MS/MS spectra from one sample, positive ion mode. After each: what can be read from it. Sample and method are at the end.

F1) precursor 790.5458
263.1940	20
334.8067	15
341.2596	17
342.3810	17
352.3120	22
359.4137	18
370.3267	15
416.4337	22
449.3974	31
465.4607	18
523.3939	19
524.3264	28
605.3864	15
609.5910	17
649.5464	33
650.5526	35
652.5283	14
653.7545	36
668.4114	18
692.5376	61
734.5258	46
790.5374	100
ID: Ion formula probably C42H79NO10P+. What was isolated is the M+2 isotope of that ion. It comes off at 50.3 min.

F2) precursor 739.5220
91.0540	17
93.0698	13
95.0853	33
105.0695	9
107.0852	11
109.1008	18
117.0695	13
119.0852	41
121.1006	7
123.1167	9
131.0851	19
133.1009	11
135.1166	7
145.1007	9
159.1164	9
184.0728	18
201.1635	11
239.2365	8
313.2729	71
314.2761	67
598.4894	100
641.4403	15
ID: Small ions: 159.1164 C12H15+, 145.1007 C11H13+, 135.1166 C10H15+, 133.1009 C10H13+, 131.0851 C10H11+, 123.1167 C9H15+, 121.1006 C9H13+, 119.0852 C9H11+, 117.0695 C9H9+, 109.1008 C8H13+, 107.0852 C8H11+, 105.0695 C8H9+, 95.0853 C7H11+, 93.0698 C7H9+, 91.0540 C7H7+. Possible markers: 91.0540 (benzyl or tropylium). It comes off at 50.4 min.

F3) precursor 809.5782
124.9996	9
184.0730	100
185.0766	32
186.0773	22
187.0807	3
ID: Tentatively the lipid PE 40:6 (C45H78NO8P, [M+NH4]+). This scan alone may not settle the call. Confidence 0.66. It comes off at 50.4 min.
Fragment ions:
184.0730 C5H15NO4P+
124.9996 C2H6O4P+

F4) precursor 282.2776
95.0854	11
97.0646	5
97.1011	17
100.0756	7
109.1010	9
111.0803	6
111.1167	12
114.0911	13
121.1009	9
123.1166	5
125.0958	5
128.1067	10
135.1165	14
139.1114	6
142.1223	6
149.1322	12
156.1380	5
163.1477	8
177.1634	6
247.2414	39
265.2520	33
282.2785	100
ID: Tentatively the lipid FA 18:1 amide (C18H35NO, [M+H]+). Confidence 0.53. It comes off at 50.4 min.
Fragment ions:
282.2785 C18H36NO+ (precursor)
265.2520 C18H33O+
247.2414 C18H31+
156.1380 C9H18NO+
149.1322 C11H17+
142.1223 C8H16NO+
139.1114 C9H15O+
135.1165 C10H15+
128.1067 C7H14NO+
125.0958 C8H13O+
123.1166 C9H15+
121.1009 C9H13+
114.0911 C6H12NO+
111.1167 C8H15+
111.0803 C7H11O+
109.1010 C8H13+
100.0756 C5H10NO+
97.1011 C7H13+
97.0646 C6H9O+
95.0854 C7H11+

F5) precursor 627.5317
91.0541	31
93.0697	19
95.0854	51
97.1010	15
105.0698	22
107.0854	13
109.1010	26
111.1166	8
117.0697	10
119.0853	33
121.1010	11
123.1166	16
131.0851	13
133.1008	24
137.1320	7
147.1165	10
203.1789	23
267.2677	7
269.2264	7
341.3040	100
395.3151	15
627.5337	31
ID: Ion formula probably C41H71O4+. It comes off at 50.6 min.
Fragment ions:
627.5337 C41H71O4+ (precursor)
395.3151 C24H43O4+
341.3040 C21H41O3+
269.2264 C20H29+
267.2677 C18H35O+
203.1789 C15H23+
147.1165 C11H15+
137.1320 C10H17+
133.1008 C10H13+
131.0851 C10H11+
123.1166 C9H15+
121.1010 C9H13+
119.0853 C9H11+
117.0697 C9H9+
111.1166 C8H15+
109.1010 C8H13+
107.0854 C8H11+
105.0698 C8H9+
97.1010 C7H13+
95.0854 C7H11+
93.0697 C7H9+
91.0541 C7H7+

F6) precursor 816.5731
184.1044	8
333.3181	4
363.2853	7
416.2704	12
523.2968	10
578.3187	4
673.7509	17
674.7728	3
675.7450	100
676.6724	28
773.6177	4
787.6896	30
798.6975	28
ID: Ion formula probably C44H83NO10P+. This scan alone may not settle the call. Some main peaks are unassigned, so the spectrum may be mixed. It comes off at 51.1 min.

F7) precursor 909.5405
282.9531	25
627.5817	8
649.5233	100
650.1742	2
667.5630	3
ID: Probably PI 38:4, C47H83O13P, as [M+Na]+. Confidence 0.72. It comes off at 51.2 min.
Fragment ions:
649.5233 C36H73O9+

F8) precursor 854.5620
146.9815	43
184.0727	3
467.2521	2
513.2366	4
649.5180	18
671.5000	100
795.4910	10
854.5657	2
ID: Likely formula C48H82NO8P ([M+Na]+, ion C48H82NNaO8P+). Class: Glycerophospholipids. Confidence 0.87. It comes off at 51.4 min.
Fragment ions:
854.5657 C48H82NNaO8P+ (precursor)
795.4910 C45H73NaO8P+
146.9815 C2H5NaO4P+

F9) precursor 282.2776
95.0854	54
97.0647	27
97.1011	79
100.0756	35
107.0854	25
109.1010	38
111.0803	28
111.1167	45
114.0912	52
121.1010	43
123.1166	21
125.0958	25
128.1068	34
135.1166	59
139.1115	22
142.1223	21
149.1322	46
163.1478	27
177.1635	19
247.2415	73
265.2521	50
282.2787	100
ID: Tentatively the lipid FA 18:1 amide (C18H35NO, [M+H]+). Confidence 0.51. It comes off at 51.5 min.
Fragment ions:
282.2787 C18H36NO+ (precursor)
265.2521 C18H33O+
247.2415 C18H31+
149.1322 C11H17+
142.1223 C8H16NO+
139.1115 C9H15O+
135.1166 C10H15+
128.1068 C7H14NO+
125.0958 C8H13O+
123.1166 C9H15+
121.1010 C9H13+
114.0912 C6H12NO+
111.1167 C8H15+
111.0803 C7H11O+
109.1010 C8H13+
107.0854 C8H11+
100.0756 C5H10NO+
97.1011 C7H13+
97.0647 C6H9O+
95.0854 C7H11+

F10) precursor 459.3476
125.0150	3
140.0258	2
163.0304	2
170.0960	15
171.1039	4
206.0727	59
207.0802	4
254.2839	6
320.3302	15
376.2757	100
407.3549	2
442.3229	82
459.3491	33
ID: Ion formula probably C29H48ClN2+. Confidence 0.50. It comes off at 51.6 min.
Fragment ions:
459.3491 C29H48ClN2+ (precursor)
442.3229 C29H45ClN+
376.2757 C24H39ClN+
320.3302 C22H42N+
254.2839 C17H36N+
206.0727 C12H13ClN+
170.0960 C12H12N+

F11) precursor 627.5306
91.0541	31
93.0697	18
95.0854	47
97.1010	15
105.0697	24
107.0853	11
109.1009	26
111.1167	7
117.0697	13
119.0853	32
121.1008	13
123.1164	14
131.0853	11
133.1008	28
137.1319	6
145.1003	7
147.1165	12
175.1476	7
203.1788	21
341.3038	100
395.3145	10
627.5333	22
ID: Ion formula probably C41H71O4+. It comes off at 51.6 min.
Fragment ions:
627.5333 C41H71O4+ (precursor)
395.3145 C24H43O4+
341.3038 C21H41O3+
203.1788 C15H23+
175.1476 C13H19+
147.1165 C11H15+
145.1003 C11H13+
137.1319 C10H17+
133.1008 C10H13+
131.0853 C10H11+
123.1164 C9H15+
121.1008 C9H13+
119.0853 C9H11+
117.0697 C9H9+
111.1167 C8H15+
109.1009 C8H13+
107.0853 C8H11+
105.0697 C8H9+
97.1010 C7H13+
95.0854 C7H11+
93.0697 C7H9+
91.0541 C7H7+

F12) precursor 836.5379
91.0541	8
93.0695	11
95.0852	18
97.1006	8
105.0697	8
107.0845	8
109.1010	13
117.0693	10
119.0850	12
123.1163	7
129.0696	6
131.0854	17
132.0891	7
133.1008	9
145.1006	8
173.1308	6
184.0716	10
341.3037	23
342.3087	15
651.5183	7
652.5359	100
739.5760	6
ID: The ion is C46H79NO10P+. It comes off at 51.9 min.

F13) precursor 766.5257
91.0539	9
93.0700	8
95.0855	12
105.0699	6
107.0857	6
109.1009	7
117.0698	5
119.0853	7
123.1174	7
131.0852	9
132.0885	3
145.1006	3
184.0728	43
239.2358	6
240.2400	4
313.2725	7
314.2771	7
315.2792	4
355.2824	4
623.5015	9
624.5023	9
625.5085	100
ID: Ion formula probably C43H75NO8P+. What was isolated is the M+2 isotope of that ion. Confidence 0.74. It comes off at 52.0 min.

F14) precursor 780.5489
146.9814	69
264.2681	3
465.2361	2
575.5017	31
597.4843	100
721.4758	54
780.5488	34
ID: Likely formula C42H80NO8P ([M+Na]+, ion C42H80NNaO8P+). Class: Glycerophospholipids. Confidence 0.83. It comes off at 52.0 min.
Fragment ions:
780.5488 C42H80NNaO8P+ (precursor)
721.4758 C39H71NaO8P+
146.9814 C2H5NaO4P+

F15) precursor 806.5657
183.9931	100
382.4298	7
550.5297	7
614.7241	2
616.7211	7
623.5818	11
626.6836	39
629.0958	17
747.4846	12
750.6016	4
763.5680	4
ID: Ion formula probably C46H81NO8P+. This scan alone may not settle the call. It comes off at 52.2 min.

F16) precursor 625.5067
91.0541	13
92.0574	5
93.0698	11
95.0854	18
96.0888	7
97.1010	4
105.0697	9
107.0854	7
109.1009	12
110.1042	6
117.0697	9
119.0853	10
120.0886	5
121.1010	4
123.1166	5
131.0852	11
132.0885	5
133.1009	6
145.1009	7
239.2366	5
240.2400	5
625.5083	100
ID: Small ions: 145.1009 C11H13+, 133.1009 C10H13+, 131.0852 C10H11+, 123.1166 C9H15+, 121.1010 C9H13+, 119.0853 C9H11+, 117.0697 C9H9+, 109.1009 C8H13+, 107.0854 C8H11+, 105.0697 C8H9+, 97.1010 C7H13+, 95.0854 C7H11+, 93.0698 C7H9+, 91.0541 C7H7+. Possible markers: 91.0541 (benzyl or tropylium). It comes off at 52.3 min.

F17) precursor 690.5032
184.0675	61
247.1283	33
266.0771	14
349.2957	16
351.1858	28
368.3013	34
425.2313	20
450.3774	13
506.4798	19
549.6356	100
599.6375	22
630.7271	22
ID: The ion is C37H73NO8P+. It comes off at 52.3 min.

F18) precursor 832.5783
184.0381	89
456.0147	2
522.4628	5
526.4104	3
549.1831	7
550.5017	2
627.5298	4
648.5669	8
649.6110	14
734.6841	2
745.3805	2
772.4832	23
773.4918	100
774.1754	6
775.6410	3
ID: Ion formula probably C48H83NO8P+. This scan alone may not settle the call. It comes off at 52.4 min.

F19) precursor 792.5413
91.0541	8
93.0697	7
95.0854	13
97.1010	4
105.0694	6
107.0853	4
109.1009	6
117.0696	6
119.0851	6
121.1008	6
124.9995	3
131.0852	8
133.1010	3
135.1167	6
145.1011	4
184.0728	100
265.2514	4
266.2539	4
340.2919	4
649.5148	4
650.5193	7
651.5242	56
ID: Losses from the precursor: C2H8NO4P to 651.5242. Small ions: 135.1167 C10H15+, 131.0852 C10H11+, 121.1008 C9H13+, 119.0851 C9H11+, 117.0696 C9H9+, 109.1009 C8H13+, 105.0694 C8H9+, 95.0854 C7H11+, 93.0697 C7H9+, 91.0541 C7H7+. It comes off at 52.5 min.

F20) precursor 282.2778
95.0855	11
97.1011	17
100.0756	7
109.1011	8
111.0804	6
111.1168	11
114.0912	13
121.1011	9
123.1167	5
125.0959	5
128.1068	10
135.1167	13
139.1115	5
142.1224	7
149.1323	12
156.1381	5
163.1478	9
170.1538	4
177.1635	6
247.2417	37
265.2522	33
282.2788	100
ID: Tentatively the lipid FA 18:1 amide (C18H35NO, [M+H]+). Confidence 0.50. It comes off at 52.5 min.
Fragment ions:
282.2788 C18H36NO+ (precursor)
265.2522 C18H33O+
247.2417 C18H31+
170.1538 C10H20NO+
156.1381 C9H18NO+
149.1323 C11H17+
142.1224 C8H16NO+
139.1115 C9H15O+
135.1167 C10H15+
128.1068 C7H14NO+
125.0959 C8H13O+
123.1167 C9H15+
121.1011 C9H13+
114.0912 C6H12NO+
111.1168 C8H15+
111.0804 C7H11O+
109.1011 C8H13+
100.0756 C5H10NO+
97.1011 C7H13+
95.0855 C7H11+

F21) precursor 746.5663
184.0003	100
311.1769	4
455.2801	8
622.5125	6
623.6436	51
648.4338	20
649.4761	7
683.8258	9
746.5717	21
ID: Probably PC 33:1, C41H80NO8P, as [M+H]+. Confidence 0.72. It comes off at 52.6 min.
Fragment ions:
746.5717 C41H81NO8P+ (precursor)
649.4761 C35H70O8P+
311.1769 C17H28O3P+
184.0003 C3H7NO6P+

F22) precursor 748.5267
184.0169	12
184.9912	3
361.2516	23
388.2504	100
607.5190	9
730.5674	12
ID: Ion formula probably C43H75NO7P+. This scan alone may not settle the call. Confidence 0.56. It comes off at 52.7 min.
Fragment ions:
607.5190 C38H72O3P+
361.2516 C26H33O+

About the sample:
Organism or sample type: Mus musculus
MS platform: LTQ Orbitrap Velos
Preparation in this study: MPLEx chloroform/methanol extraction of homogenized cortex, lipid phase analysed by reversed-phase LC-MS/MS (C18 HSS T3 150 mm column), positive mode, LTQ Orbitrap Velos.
Material: brain cortex
Strain: C57BL/6J
Time: 4 days
Treatment: West Nile virus E218A mutant
Extract: MPLEx chloroform/methanol, lipid phase
Method: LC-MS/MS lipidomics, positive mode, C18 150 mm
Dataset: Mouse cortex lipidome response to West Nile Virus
Tags: omics, lipidomics, WNV
MassIVE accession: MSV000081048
